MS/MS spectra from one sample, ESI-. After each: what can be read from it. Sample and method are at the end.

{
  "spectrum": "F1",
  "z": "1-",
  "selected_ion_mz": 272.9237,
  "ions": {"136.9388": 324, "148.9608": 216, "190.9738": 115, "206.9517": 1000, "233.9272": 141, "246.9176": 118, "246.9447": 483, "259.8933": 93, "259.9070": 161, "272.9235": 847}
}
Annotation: Reads as inorganic or metal-containing ion. (p = 0.80). RT 973 s. Energy setting: 35.

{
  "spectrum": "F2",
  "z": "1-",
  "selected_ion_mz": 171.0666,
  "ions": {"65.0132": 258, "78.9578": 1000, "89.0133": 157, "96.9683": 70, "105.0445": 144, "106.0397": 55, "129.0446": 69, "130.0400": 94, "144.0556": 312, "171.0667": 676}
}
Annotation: Tentative composition C9H7N4-. This spectrum alone may not be enough to confirm it. RT 960 s. Energy setting: 35.

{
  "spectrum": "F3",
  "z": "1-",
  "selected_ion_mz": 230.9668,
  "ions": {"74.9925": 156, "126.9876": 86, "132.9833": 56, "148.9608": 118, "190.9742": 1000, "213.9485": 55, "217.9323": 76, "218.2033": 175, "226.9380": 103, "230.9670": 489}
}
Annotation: Reads as inorganic or metal-containing ion. (p = 0.80). RT 975 s. Energy setting: 35.

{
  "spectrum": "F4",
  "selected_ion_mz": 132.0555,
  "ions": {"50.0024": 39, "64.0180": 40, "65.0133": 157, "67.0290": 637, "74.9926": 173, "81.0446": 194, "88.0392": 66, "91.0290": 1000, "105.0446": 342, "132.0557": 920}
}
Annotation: Tentative composition C7H6N3-. This spectrum alone may not be enough to confirm it. RT 1008 s. Energy setting: 35.

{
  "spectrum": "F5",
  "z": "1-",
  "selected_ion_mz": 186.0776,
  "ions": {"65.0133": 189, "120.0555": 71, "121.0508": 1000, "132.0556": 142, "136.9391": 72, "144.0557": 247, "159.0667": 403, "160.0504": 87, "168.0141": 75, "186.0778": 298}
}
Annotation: Ion formula C9H8N5-; adduct and structure open. A better scan would help confirm this. RT 971 s. Energy setting: 35.

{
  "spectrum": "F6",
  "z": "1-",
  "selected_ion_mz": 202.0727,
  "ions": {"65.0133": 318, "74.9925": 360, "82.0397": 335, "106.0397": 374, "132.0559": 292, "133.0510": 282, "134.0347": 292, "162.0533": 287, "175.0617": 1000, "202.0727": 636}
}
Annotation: Ion formula C9H8N5O-; adduct and structure open. A better scan would help confirm this. RT 971 s. Energy setting: 35.

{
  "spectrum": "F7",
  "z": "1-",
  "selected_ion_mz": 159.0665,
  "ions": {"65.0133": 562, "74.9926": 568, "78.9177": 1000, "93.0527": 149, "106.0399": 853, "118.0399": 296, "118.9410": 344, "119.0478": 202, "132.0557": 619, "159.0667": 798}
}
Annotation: Tentative composition C8H7N4-. This spectrum alone may not be enough to confirm it. RT 994 s. Energy setting: 35.

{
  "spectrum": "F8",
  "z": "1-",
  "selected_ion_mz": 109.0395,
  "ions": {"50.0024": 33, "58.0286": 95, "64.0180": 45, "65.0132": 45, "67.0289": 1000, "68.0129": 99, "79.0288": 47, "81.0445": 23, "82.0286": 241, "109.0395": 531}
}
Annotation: Precursor loses HCN to 82.0286, C2H2O to 67.0289. RT 966 s. Energy setting: 35.

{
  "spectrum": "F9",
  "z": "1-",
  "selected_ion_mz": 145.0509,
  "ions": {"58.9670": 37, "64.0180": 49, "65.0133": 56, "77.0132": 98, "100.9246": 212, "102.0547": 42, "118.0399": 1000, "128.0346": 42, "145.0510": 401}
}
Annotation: Ion formula C7H5N4-; adduct and structure open. A better scan would help confirm this. RT 967 s. Energy setting: 35.

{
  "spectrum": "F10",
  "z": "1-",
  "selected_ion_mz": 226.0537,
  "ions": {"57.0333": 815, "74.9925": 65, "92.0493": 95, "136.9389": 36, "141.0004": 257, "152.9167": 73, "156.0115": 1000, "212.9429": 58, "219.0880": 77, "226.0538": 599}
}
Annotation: Tentative composition C10H12NO3S-. This spectrum alone may not be enough to confirm it. RT 985 s. Energy setting: 35.

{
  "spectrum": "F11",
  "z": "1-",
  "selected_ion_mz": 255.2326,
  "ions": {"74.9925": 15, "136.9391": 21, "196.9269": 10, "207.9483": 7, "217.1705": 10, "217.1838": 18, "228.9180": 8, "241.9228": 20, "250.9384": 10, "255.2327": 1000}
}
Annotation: Tentative composition C16H31O2-. RT 969 s. Energy setting: 35.

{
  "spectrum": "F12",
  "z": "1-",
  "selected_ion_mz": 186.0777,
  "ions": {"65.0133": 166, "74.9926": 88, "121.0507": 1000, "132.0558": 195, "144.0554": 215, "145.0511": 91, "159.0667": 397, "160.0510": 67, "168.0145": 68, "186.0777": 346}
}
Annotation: Ion formula C9H8N5-; adduct and structure open. A better scan would help confirm this. RT 991 s. Energy setting: 35.

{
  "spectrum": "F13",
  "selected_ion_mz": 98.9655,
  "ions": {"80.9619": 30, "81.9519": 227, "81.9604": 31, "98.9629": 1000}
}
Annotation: Reads as inorganic or metal-containing ion. (p = 0.80) The spectrum may be mixed. RT 993 s. Energy setting: 35.

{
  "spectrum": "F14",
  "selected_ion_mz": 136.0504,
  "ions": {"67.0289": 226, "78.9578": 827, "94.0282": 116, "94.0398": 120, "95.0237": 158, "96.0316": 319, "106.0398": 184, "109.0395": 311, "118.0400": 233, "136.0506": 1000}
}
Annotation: Tentative composition C6H6N3O-. A better scan would help confirm this. RT 1003 s. Energy setting: 35.

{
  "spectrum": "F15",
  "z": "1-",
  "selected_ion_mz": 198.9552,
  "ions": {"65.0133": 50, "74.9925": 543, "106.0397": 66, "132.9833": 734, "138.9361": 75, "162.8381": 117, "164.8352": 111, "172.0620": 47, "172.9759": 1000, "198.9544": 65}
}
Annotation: Reads as inorganic or metal-containing ion. (p = 0.80). RT 978 s. Energy setting: 35.

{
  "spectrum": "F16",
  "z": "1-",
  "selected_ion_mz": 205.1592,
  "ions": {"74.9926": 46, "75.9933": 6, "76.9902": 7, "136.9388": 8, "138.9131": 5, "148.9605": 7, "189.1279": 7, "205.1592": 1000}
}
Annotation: Tentative composition C14H21O-. RT 967 s. Energy setting: 35.

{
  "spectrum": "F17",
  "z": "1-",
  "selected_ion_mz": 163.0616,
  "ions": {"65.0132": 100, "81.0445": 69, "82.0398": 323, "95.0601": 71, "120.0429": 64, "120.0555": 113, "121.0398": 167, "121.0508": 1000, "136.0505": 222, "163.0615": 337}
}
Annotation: Tentative composition C7H7N4O-. This ion alone may not settle the call. RT 998 s. Energy setting: 35.

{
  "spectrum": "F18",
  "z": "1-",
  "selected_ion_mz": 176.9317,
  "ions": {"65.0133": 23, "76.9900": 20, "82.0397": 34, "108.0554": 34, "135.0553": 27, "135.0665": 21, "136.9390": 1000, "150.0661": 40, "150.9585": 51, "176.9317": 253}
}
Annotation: Reads as inorganic or metal-containing ion. (p = 0.80). RT 987 s. Energy setting: 35.

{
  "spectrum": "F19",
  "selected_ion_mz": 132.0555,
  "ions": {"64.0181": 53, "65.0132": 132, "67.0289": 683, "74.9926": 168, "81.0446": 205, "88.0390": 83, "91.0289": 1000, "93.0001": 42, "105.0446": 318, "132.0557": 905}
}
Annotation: Tentative composition C7H6N3-. This spectrum alone may not be enough to confirm it. RT 959 s. Energy setting: 35.

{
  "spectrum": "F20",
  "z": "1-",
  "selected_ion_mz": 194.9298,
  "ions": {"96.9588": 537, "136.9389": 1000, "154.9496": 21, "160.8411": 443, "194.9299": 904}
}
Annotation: Reads as inorganic or metal-containing ion. (p = 0.80). RT 958 s. Energy setting: 35.

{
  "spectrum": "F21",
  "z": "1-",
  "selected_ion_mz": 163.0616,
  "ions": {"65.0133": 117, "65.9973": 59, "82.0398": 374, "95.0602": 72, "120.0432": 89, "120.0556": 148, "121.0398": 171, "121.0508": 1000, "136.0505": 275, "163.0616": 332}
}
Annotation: Tentative composition C7H7N4O-. This ion alone may not settle the call. RT 971 s. Energy setting: 35.

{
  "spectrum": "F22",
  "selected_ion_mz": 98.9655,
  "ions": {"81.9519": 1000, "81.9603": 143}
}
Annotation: Reads as inorganic or metal-containing ion. A better scan would help confirm this. (p = 0.74) The spectrum may be mixed. RT 959 s. Energy setting: 35.

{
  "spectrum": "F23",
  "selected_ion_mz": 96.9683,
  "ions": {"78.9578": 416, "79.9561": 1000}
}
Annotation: Reads as inorganic or metal-containing ion. A better scan would help confirm this. (p = 0.76) The spectrum may be mixed. RT 958 s. Energy setting: 35.

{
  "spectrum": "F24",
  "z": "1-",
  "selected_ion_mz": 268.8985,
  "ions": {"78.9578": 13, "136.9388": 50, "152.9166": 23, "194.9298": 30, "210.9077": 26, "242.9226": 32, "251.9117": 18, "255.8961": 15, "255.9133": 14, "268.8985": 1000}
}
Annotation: Reads as inorganic or metal-containing ion. A better scan would help confirm this. (p = 0.78). RT 982 s. Energy setting: 35.

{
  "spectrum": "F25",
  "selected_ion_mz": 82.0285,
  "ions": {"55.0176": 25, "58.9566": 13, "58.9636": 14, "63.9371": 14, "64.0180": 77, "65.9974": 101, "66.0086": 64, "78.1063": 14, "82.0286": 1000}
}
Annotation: Precursor loses H2O to 64.0180, HCN to 55.0176. RT 995 s. Energy setting: 35.

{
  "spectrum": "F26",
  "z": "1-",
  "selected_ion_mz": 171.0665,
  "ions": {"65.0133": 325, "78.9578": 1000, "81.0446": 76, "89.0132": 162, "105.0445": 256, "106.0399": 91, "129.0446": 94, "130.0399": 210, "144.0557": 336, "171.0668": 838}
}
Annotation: Tentative composition C9H7N4-. This spectrum alone may not be enough to confirm it. RT 996 s. Energy setting: 35.

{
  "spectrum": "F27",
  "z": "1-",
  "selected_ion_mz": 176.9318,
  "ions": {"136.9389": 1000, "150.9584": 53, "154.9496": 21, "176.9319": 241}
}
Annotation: Reads as inorganic or metal-containing ion. (p = 0.80). RT 965 s. Energy setting: 35.

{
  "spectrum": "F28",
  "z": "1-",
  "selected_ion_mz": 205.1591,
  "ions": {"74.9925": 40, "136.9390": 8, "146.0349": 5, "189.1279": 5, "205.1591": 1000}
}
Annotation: Tentative composition C14H21O-. RT 990 s. Energy setting: 35.

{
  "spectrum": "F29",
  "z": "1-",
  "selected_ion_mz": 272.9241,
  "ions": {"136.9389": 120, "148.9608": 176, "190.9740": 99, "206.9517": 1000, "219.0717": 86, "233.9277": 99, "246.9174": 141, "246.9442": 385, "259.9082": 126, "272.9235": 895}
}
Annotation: Reads as inorganic or metal-containing ion. (p = 0.80). RT 1004 s. Energy setting: 35.

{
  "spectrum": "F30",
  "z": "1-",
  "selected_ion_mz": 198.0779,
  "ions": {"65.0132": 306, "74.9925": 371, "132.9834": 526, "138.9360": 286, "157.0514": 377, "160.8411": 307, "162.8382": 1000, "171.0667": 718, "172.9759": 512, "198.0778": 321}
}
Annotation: Tentative composition C10H8N5-. This spectrum alone may not be enough to confirm it. Some main peaks are unassigned, so the spectrum may be mixed. RT 995 s. Energy setting: 35.

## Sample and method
Mass spectrometer: Q Exactive
Preparation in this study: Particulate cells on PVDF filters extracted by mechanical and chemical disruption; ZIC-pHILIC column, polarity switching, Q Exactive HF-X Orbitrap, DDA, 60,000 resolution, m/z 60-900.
Latitude and longitude as deposited: 48.15 N, 123.01 W
Time: 96 hours
Material: marine particulate matter on filter
Treatment: 13C7,15N-labelled homarine
Dose: 90 nM
Method: HILIC negative mode DDA
Setting: Puget Sound seawater, 8 m depth, summer
Data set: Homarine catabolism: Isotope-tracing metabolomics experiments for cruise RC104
